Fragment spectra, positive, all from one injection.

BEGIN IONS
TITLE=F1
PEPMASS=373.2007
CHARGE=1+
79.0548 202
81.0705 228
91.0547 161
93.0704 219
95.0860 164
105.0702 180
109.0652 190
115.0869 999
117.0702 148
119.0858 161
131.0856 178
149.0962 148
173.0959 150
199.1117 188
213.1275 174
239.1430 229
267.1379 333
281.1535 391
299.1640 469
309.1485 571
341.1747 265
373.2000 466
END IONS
The ion is C22H29O5+. Confidence 0.99. RT 8.8 min.
Fragment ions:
- 79.0548: C6H7+
- 81.0705: C6H9+
- 91.0547: C7H7+
- 93.0704: C7H9+
- 95.0860: C7H11+
- 105.0702: C8H9+
- 109.0652: C7H9O+
- 117.0702: C9H9+
- 119.0858: C9H11+
- 131.0856: C10H11+
- 149.0962: C10H13O+
- 173.0959: C12H13O+
- 199.1117: C14H15O+
- 213.1275: C15H17O+
- 239.1430: C17H19O+
- 267.1379: C18H19O2+
- 281.1535: C19H21O2+ (C3H8O3 lost)
- 299.1640: C19H23O3+ (C3H6O2 lost)
- 309.1485: C20H21O3+ (C2H8O2 lost)
- 341.1747: C21H25O4+ (CH4O lost)
- 373.2000: C22H29O5+ (precursor)

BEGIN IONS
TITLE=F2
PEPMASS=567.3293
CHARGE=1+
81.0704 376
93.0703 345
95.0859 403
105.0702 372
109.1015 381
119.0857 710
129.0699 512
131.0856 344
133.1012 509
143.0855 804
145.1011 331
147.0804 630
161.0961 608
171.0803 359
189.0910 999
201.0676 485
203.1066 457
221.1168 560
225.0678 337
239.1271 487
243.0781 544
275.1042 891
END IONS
Fragments with one fitting formula: 171.0803 C12H11O+, 145.1011 C11H13+, 143.0855 C11H11+, 133.1012 C10H13+, 131.0856 C10H11+, 129.0699 C10H9+, 119.0857 C9H11+, 109.1015 C8H13+, 105.0702 C8H9+, 95.0859 C7H11+, 93.0703 C7H9+, 81.0704 C6H9+. RT 8.8 min.

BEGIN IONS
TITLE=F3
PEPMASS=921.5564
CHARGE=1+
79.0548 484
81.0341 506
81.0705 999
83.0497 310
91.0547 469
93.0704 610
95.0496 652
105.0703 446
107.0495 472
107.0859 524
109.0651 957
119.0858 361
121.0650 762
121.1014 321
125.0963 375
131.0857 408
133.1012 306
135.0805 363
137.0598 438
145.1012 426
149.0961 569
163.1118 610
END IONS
Tentative composition C50H81O15+. Confidence 0.55. RT 8.8 min.
Fragment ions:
- 79.0548: C6H7+
- 81.0341: C5H5O+
- 81.0705: C6H9+
- 83.0497: C5H7O+
- 91.0547: C7H7+
- 93.0704: C7H9+
- 95.0496: C6H7O+
- 105.0703: C8H9+
- 107.0495: C7H7O+
- 107.0859: C8H11+
- 109.0651: C7H9O+
- 119.0858: C9H11+
- 121.0650: C8H9O+
- 121.1014: C9H13+
- 125.0963: C8H13O+
- 131.0857: C10H11+
- 133.1012: C10H13+
- 135.0805: C9H11O+
- 137.0598: C8H9O2+
- 145.1012: C11H13+
- 149.0961: C10H13O+
- 163.1118: C11H15O+

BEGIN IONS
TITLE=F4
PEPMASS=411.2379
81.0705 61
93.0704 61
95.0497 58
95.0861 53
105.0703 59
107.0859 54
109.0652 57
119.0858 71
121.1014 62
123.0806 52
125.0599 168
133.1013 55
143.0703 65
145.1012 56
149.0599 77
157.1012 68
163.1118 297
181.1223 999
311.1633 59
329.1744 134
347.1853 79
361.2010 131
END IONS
Ion C22H35O7+, likely [M+H]+ of C22H34O7; structure open. Confidence 0.89. RT 8.9 min.
Fragment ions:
- 81.0705: C6H9+
- 93.0704: C7H9+
- 95.0497: C6H7O+
- 95.0861: C7H11+
- 105.0703: C8H9+
- 107.0859: C8H11+
- 109.0652: C7H9O+
- 119.0858: C9H11+
- 121.1014: C9H13+
- 123.0806: C8H11O+
- 125.0599: C7H9O2+
- 133.1013: C10H13+
- 143.0703: C7H11O3+
- 145.1012: C11H13+
- 149.0599: C9H9O2+
- 157.1012: C12H13+
- 163.1118: C11H15O+
- 181.1223: C11H17O2+
- 329.1744: C20H25O4+ (C2H10O3 lost)
- 347.1853: C20H27O5+ (C2H8O2 lost)
- 361.2010: C21H29O5+ (CH6O2 lost)

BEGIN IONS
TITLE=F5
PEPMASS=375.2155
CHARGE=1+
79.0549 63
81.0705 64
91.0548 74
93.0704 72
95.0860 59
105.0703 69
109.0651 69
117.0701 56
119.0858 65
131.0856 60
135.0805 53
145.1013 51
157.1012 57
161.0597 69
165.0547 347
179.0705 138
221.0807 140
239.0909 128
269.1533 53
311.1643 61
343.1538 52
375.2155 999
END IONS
Tentative composition C22H31O5+. Confidence 0.72. RT 8.9 min.
Fragment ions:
- 79.0549: C6H7+
- 81.0705: C6H9+
- 91.0548: C7H7+
- 93.0704: C7H9+
- 95.0860: C7H11+
- 105.0703: C8H9+
- 109.0651: C7H9O+
- 117.0701: C9H9+
- 119.0858: C9H11+
- 131.0856: C10H11+
- 135.0805: C9H11O+
- 145.1013: C11H13+
- 157.1012: C12H13+
- 161.0597: C10H9O2+
- 165.0547: C9H9O3+
- 179.0705: C10H11O3+
- 221.0807: C12H13O4+
- 239.0909: C12H15O5+
- 269.1533: C18H21O2+
- 311.1643: C20H23O3+ (C2H8O2 lost)
- 375.2155: C22H31O5+ (precursor)

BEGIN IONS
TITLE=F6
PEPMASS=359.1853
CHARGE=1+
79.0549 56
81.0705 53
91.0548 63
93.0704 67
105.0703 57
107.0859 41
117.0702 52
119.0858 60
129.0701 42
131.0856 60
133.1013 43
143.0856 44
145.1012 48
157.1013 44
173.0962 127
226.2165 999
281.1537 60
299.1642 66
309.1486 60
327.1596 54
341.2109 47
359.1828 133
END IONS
The ion is C21H27O5+. Much of the strong signal is not assigned to this ion. RT 8.9 min.

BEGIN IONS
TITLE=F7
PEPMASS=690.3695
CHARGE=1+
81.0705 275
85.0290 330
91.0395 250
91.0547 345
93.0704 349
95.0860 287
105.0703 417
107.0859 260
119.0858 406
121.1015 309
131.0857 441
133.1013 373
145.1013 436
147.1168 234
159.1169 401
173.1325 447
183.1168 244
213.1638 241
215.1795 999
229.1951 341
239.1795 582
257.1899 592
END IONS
Tentative composition C33H56NO14+. RT 9.1 min.
Fragment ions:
- 81.0705: C6H9+
- 85.0290: C4H5O2+
- 91.0395: C3H7O3+
- 91.0547: C7H7+
- 93.0704: C7H9+
- 95.0860: C7H11+
- 105.0703: C8H9+
- 107.0859: C8H11+
- 119.0858: C9H11+
- 121.1015: C9H13+
- 131.0857: C10H11+
- 133.1013: C10H13+
- 145.1013: C11H13+
- 147.1168: C11H15+
- 159.1169: C12H15+
- 173.1325: C13H17+
- 183.1168: C14H15+
- 213.1638: C16H21+
- 215.1795: C16H23+
- 229.1951: C17H25+
- 239.1795: C18H23+
- 257.1899: C18H25O+

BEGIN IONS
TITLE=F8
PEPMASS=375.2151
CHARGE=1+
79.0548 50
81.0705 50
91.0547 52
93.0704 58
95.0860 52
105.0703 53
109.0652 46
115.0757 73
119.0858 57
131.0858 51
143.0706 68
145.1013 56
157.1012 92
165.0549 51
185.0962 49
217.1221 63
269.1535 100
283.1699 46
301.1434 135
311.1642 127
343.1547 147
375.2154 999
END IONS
The ion is C22H31O5+. Confidence 1.00. RT 9.1 min.
Fragment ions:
- 79.0548: C6H7+
- 81.0705: C6H9+
- 91.0547: C7H7+
- 93.0704: C7H9+
- 95.0860: C7H11+
- 105.0703: C8H9+
- 109.0652: C7H9O+
- 115.0757: C6H11O2+
- 119.0858: C9H11+
- 131.0858: C10H11+
- 143.0706: C7H11O3+
- 145.1013: C11H13+
- 157.1012: C12H13+
- 165.0549: C9H9O3+
- 185.0962: C13H13O+
- 217.1221: C14H17O2+
- 269.1535: C18H21O2+
- 283.1699: C19H23O2+ (C3H8O3 lost)
- 301.1434: C18H21O4+ (C4H10O lost)
- 311.1642: C20H23O3+ (C2H8O2 lost)
- 375.2154: C22H31O5+ (precursor)

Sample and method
Organism listed for the study: Lingulodinium
MS platform: Q Exactive
Method: positive mode
Material: seawater dissolved organic matter (PPL extracted)
Setting: coastal pier, red tide bloom
Study: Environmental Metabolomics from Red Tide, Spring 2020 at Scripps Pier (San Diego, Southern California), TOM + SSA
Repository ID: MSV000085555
